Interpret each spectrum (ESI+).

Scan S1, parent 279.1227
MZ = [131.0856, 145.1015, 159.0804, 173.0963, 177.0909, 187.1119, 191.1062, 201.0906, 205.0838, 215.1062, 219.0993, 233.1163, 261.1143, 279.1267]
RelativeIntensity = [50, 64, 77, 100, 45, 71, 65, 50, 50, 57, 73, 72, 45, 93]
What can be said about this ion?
Neutral losses: CH2O2 + H2O to 215.1062. Fragments with one fitting formula: 159.0804 C11H11O+, 145.1015 C11H13+, 131.0856 C10H11+. RT 4.0 min.

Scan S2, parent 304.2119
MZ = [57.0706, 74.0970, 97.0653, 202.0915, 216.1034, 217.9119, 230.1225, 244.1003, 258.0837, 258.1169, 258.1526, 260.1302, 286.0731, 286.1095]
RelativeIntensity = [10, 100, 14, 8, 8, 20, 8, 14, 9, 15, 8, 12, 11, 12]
annotation = ["C4H9+", "C4H12N+", "C6H9O+", "", "", "", "", "", "", "", "", "", "", ""]
Annotation?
Best ion formula, uncertain: C15H30NO5+. Confidence 0.59. RT 3.9 min.

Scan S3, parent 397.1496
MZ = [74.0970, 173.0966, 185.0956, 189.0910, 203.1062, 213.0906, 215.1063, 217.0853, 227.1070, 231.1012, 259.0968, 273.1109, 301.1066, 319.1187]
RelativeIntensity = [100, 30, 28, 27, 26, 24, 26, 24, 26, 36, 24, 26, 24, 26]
annotation = ["", "C12H13O+", "C13H13O+", "C12H13O2+", "C13H15O2+", "C14H13O2+", "C14H15O2+", "", "C15H15O2+", "C14H15O3+", "C15H15O4+", "", "", "C17H19O6+"]
Best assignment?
Likely formula C19H24O9 ([M+H]+, ion C19H25O9+). Confidence 0.77. RT 4.2 min.
Candidates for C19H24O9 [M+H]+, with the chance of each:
  38% Hirsutolide, CC(=O)OCC1=C2C(=CC3(C)CCC(O)(O3)C(C)(O)CC2OC(C)=O)OC1=O
  11% CC1=CC2OC3C(OC(=O)CCC(=O)O)CC(C)(C34CO4)C2(CO)C(O)C1=O
  7% CC(=O)OC1C(=O)C(C)=CC2OC3C(O)C(OC(C)=O)C(C)(C34CO4)C21CO
  44% other

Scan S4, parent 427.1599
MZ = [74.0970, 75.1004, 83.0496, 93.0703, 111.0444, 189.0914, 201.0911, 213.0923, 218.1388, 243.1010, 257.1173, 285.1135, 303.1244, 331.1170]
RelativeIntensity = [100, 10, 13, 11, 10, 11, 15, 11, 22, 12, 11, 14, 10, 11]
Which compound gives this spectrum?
Best ion formula, uncertain: C20H27O10+. This scan alone may not settle the call. RT 4.3 min.

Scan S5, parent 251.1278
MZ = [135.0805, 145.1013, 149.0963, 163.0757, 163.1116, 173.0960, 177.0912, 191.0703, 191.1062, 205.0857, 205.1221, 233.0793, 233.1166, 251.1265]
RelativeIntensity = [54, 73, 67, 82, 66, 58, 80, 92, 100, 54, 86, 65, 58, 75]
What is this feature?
Neutral losses: H2O to 233.1166, CH2O2 to 205.1221, C2H6O to 205.0857, C2H4O2 to 191.1062. Fragments with one fitting formula: 173.0960 C12H13O+, 163.1116 C11H15O+, 149.0963 C10H13O+, 145.1013 C11H13+, 135.0805 C9H11O+. RT 4.3 min.

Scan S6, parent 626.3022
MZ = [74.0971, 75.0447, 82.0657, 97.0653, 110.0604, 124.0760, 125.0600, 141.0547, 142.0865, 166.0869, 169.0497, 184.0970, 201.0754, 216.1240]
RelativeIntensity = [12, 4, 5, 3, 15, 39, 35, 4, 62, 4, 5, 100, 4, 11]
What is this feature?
Formula candidates: C27H48NO15+, score 0.87. Assuming C27H48NO15+: fragments: 216.1240 C10H18NO4+, 184.0970 C9H14NO3+, 169.0497 C8H9O4+, 125.0600 C7H9O2+, 75.0447 C3H7O2+. RT 4.4 min.

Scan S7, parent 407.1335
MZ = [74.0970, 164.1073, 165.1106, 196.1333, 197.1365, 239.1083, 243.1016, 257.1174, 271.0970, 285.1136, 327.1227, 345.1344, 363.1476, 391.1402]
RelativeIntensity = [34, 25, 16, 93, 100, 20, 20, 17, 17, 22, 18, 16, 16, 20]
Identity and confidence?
Fragments with one fitting formula: 164.1073 C10H14NO+, 74.0970 C4H12N+. RT 4.0 min.

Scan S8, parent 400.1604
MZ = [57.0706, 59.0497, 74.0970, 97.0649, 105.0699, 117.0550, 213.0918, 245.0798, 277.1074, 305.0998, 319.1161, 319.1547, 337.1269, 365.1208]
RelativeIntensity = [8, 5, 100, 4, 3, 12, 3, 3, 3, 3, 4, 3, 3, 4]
annotation = ["C4H9+", "C3H7O+", "C4H12N+", "", "", "C5H9O3+", "", "", "", "", "", "", "", ""]
What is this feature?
Best ion formula, uncertain: C18H26NO9+. Confidence 0.73. RT 4.3 min.

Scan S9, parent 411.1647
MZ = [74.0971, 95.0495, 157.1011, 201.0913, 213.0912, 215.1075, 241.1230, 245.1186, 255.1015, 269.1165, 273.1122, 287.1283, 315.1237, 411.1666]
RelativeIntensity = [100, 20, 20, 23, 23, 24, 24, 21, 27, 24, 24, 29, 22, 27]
annotation = ["", "C6H7O+", "C12H13+", "C13H13O2+", "C14H13O2+", "C14H15O2+", "C16H17O2+", "C15H17O3+", "", "", "C16H17O4+", "C17H19O4+", "C18H19O5+", "C20H27O9+ (precursor)"]
Which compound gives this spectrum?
Best ion formula, uncertain: C20H27O9+. Confidence 0.57. RT 4.3 min.

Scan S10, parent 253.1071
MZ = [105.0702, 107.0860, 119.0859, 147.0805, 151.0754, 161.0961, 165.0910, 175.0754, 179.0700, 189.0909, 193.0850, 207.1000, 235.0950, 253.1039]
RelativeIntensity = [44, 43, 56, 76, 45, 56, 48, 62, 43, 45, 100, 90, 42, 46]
annotation = ["C8H9+", "C8H11+", "C9H11+", "C10H11O+", "C9H11O2+", "C11H13O+", "C10H13O2+", "C11H11O2+", "C10H11O3+", "C12H13O2+", "", "", "", ""]
Which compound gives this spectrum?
Composition C13H17O5+; not identified further. Confidence 1.00. RT 3.8 min.

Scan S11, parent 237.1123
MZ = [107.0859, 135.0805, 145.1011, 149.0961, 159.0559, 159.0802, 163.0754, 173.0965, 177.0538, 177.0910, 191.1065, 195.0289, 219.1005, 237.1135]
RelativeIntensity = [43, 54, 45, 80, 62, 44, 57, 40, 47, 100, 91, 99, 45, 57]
annotation = ["C8H11+", "C9H11O+", "C11H13+", "C10H13O+", "", "C11H11O+", "C10H11O2+", "C12H13O+", "", "C11H13O2+", "C12H15O2+", "", "", "C13H17O4+ (precursor)"]
Which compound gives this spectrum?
Likely formula C13H16O4 ([M+H]+, ion C13H17O4+). Confidence 0.85. RT 4.2 min.

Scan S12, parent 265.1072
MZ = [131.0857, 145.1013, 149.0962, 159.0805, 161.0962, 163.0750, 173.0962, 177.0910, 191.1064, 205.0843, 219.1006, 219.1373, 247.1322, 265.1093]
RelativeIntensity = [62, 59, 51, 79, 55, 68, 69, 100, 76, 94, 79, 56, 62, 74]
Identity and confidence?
Neutral losses: C2H2O3 to 191.1064. Fragments with one fitting formula: 149.0962 C10H13O+, 145.1013 C11H13+, 131.0857 C10H11+. RT 4.2 min.

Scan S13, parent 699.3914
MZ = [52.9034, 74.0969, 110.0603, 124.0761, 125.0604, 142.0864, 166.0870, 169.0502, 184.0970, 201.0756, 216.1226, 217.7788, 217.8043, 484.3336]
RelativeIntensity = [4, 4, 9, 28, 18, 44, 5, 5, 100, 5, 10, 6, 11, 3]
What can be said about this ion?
Fragments with one fitting formula: 166.0870 C9H12NO2+, 142.0864 C7H12NO2+, 125.0604 C7H9O2+, 124.0761 C7H10NO+, 110.0603 C6H8NO+. RT 4.4 min.

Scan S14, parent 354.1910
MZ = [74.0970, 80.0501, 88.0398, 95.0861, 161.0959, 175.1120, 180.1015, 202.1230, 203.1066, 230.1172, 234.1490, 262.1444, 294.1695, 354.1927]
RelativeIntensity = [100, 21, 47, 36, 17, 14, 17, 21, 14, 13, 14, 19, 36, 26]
annotation = ["C4H12N+", "C5H6N+", "C3H6NO2+", "C7H11+", "C11H13O+", "C12H15O+", "C10H14NO2+", "C13H16NO+", "C13H15O2+", "", "C14H20NO2+", "C15H20NO3+", "", "C18H28NO6+ (precursor)"]
What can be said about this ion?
Likely formula C18H27NO6 ([M+H]+, ion C18H28NO6+). Likely class: Carboxylic acids and derivatives. Confidence 0.86. RT 3.9 min.

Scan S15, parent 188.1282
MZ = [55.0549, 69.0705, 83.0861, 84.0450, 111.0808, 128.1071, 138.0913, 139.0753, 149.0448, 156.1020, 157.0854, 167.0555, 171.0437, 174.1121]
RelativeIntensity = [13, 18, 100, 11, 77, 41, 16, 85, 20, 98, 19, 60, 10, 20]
annotation = ["C4H7+", "C5H9+", "C6H11+", "C4H6NO+", "C7H11O+", "C7H14NO+", "C8H12NO+", "C8H11O2+", "", "C8H14NO2+", "C8H13O3+", "", "", "C8H16NO3+"]
Annotation?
Likely formula C9H17NO3 ([M+H]+, ion C9H18NO3+). Likely class: Fatty Acyls. Confidence 0.90. RT 3.8 min.
Candidates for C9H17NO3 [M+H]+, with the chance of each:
  35% methyl 8-amino-8-oxooctanoate, COC(=O)CCCCCCC(N)=O
  4% 9-amino-9-oxononanoic acid, NC(=O)CCCCCCCC(=O)O
  61% other

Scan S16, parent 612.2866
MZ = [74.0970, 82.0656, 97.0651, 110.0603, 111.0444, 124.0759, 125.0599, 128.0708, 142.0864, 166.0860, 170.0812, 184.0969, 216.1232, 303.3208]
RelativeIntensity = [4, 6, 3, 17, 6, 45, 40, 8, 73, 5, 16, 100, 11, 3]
annotation = ["C4H12N+", "C5H8N+", "", "C6H8NO+", "C6H7O2+", "C7H10NO+", "C7H9O2+", "C6H10NO2+", "C7H12NO2+", "C9H12NO2+", "C8H12NO3+", "C9H14NO3+", "C10H18NO4+", ""]
Identity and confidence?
Best ion formula, uncertain: C26H46NO15+. This scan alone may not settle the call. Confidence 0.76. RT 3.8 min.

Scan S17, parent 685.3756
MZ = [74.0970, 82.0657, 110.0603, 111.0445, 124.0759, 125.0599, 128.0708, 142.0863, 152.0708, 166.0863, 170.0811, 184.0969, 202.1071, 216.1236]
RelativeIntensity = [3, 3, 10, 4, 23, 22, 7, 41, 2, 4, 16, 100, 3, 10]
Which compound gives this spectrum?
Fragments with one fitting formula: 170.0811 C8H12NO3+, 142.0863 C7H12NO2+, 128.0708 C6H10NO2+, 125.0599 C7H9O2+, 124.0759 C7H10NO+, 110.0603 C6H8NO+. RT 3.8 min.

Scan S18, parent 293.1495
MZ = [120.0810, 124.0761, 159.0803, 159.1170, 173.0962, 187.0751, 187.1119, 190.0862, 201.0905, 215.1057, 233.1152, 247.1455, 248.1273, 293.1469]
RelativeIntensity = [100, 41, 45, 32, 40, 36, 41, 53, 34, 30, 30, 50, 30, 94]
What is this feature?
Neutral losses: CH2O2 to 247.1455. Fragments with one fitting formula: 159.1170 C12H15+, 159.0803 C11H11O+, 124.0761 C7H10NO+, 120.0810 C8H10N+. Commonly read as 120.0810 (phenylalanine immonium), though other structures fit. RT 4.0 min.

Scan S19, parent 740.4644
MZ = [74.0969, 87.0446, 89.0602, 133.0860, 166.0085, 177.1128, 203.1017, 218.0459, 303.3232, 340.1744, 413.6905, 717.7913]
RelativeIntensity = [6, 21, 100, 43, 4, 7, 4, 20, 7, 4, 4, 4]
annotation = ["", "C4H7O2+", "C4H9O2+ (*CCOCCO)", "C6H13O3+ (*CCOCCOCCO)", "", "C8H17O4+ (*CCOCCOCCOCCO)", "", "C11H8NO4+", "", "", "", ""]
Which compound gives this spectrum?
[M+NH4]+ of C32H66O17, probably HO-PEG16-OH, OCCOCCOCCOCCOCCOCCOCCOCCOCCOCCOCCOCCOCCOCCOCCOCCO. Likely class: Organooxygen compounds. Confidence 0.81. RT 4.3 min.
Candidates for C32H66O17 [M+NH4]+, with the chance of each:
  81% HO-PEG16-OH, OCCOCCOCCOCCOCCOCCOCCOCCOCCOCCOCCOCCOCCOCCOCCOCCO
  19% other

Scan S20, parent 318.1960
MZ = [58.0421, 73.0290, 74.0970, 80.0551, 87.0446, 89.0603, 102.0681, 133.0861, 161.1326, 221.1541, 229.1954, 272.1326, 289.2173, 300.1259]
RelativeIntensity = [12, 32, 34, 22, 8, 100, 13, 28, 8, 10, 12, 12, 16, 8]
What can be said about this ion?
Fragments with one fitting formula: 161.1326 C12H17+, 89.0603 C4H9O2+, 87.0446 C4H7O2+, 74.0970 C4H12N+, 73.0290 C3H5O2+. Commonly read as 89.0603 (polyethylene glycol unit), though other structures fit. RT 4.0 min.

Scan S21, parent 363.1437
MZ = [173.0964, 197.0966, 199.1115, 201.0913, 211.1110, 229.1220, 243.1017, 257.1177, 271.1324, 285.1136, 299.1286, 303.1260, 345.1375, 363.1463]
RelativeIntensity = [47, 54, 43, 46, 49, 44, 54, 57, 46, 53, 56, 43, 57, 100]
annotation = ["C12H13O+", "C14H13O+", "C14H15O+", "C13H13O2+", "", "C15H17O2+", "C15H15O3+", "C16H17O3+", "", "C17H17O4+", "C18H19O4+", "", "", "C19H23O7+ (precursor)"]
Identity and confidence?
Likely formula C19H22O7 ([M+H]+, ion C19H23O7+). Confidence 0.90. RT 3.9 min.
Candidates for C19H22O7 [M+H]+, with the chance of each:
  12% Nagilactone C, CC(C)c1oc(=O)cc2c1C(O)C1OC(=O)C3(C)C(O)C4OC4C2(C)C13
  88% other

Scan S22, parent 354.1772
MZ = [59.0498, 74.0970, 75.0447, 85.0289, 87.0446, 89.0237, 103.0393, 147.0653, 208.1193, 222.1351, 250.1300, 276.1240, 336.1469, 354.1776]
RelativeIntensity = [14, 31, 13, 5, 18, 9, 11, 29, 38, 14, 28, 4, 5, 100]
annotation = ["C3H7O+", "C4H12N+", "C3H7O2+", "C4H5O2+", "C4H7O2+", "C3H5O3+", "C4H7O3+", "C6H11O4+", "C9H14N5O+", "C10H16N5O+", "C11H16N5O2+", "", "", "C15H24N5O5+ (precursor)"]
What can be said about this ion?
Best ion formula, uncertain: C15H24N5O5+. Confidence 0.53. RT 3.8 min.

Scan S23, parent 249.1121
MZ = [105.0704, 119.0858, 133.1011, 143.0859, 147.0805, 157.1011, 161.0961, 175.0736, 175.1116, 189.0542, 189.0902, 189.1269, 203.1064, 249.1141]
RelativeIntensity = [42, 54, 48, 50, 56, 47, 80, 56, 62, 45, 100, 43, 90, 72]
annotation = ["C8H9+", "C9H11+", "C10H13+", "C11H11+", "C10H11O+", "C12H13+", "C11H13O+", "", "C12H15O+", "C11H9O3+", "", "", "C13H15O2+", "C14H17O4+ (precursor)"]
What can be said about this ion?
Composition C14H17O4+; not identified further. Confidence 0.99. RT 4.0 min.

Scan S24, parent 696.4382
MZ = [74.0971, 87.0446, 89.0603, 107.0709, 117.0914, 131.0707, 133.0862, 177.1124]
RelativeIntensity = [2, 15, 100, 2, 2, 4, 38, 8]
annotation = ["", "C4H7O2+", "C4H9O2+ (*CCOCCO)", "", "", "", "C6H13O3+ (*CCOCCOCCO)", "C8H17O4+ (*CCOCCOCCOCCO)"]
What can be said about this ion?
[M+NH4]+ of C30H62O16, probably HO-PEG15-OH, OCCOCCOCCOCCOCCOCCOCCOCCOCCOCCOCCOCCOCCOCCOCCO. Likely class: Organooxygen compounds. Confidence 0.89. RT 4.2 min.
Candidates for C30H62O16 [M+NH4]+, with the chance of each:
  89% HO-PEG15-OH, OCCOCCOCCOCCOCCOCCOCCOCCOCCOCCOCCOCCOCCOCCOCCO
  11% other

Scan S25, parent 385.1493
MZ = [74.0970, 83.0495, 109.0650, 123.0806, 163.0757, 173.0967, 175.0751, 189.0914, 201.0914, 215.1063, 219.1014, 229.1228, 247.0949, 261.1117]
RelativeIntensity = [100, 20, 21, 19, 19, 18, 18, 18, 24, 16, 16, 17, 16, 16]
annotation = ["", "C5H7O+", "C7H9O+", "C8H11O+", "C10H11O2+", "C12H13O+", "C11H11O2+", "C12H13O2+", "C13H13O2+", "C14H15O2+", "C13H15O3+", "C15H17O2+", "", "C15H17O4+"]
Best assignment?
Best ion formula, uncertain: C18H25O9+. Confidence 0.57. RT 3.9 min.

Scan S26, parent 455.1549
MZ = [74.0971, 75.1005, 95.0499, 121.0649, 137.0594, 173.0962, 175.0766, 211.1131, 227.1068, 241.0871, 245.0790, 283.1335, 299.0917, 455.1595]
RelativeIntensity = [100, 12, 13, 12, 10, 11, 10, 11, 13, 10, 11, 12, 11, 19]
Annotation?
Best ion formula, uncertain: C21H27O11+. RT 4.1 min.

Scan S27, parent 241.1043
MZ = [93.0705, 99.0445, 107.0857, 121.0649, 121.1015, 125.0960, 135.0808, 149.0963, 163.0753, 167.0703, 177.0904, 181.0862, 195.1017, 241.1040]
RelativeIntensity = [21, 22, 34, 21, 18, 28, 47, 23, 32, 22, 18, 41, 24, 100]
annotation = ["C7H9+", "C5H7O2+", "C8H11+", "C8H9O+", "C9H13+", "C8H13O+", "C9H11O+", "C10H13O+", "C10H11O2+", "C9H11O3+", "", "C10H13O3+", "", "C10H18NaO5+ (precursor)"]
What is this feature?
Likely formula C10H18O5 ([M+Na]+, ion C10H18NaO5+). Another ion of the same compound would help confirm this. Confidence 0.83. RT 3.8 min.

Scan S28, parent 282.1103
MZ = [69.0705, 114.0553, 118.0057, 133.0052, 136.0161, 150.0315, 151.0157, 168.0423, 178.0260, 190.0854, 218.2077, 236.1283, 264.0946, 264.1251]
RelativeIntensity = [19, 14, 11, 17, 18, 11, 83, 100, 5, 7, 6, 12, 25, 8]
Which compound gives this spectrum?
Reads as calcium adduct ion (CaC8H22N2O6+). Confidence 0.60. RT 3.9 min.

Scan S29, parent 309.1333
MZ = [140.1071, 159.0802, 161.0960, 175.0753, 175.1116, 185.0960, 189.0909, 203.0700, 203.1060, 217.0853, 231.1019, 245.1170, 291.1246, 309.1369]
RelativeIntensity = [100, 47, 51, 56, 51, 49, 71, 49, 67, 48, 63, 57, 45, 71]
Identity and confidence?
Neutral losses: CH2O2 + H2O to 245.1170. Fragments with one fitting formula: 161.0960 C11H13O+, 140.1071 C8H14NO+. RT 3.9 min.

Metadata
Source given for the study: environmental samples
Acquired on: Q Exactive HF
Preparation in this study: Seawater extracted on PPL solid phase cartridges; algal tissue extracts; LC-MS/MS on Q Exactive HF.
Run details: setting: kelp forest site 1; water position: Mid_water; extract: PPL solid phase extraction; material: seawater dissolved organic matter
Data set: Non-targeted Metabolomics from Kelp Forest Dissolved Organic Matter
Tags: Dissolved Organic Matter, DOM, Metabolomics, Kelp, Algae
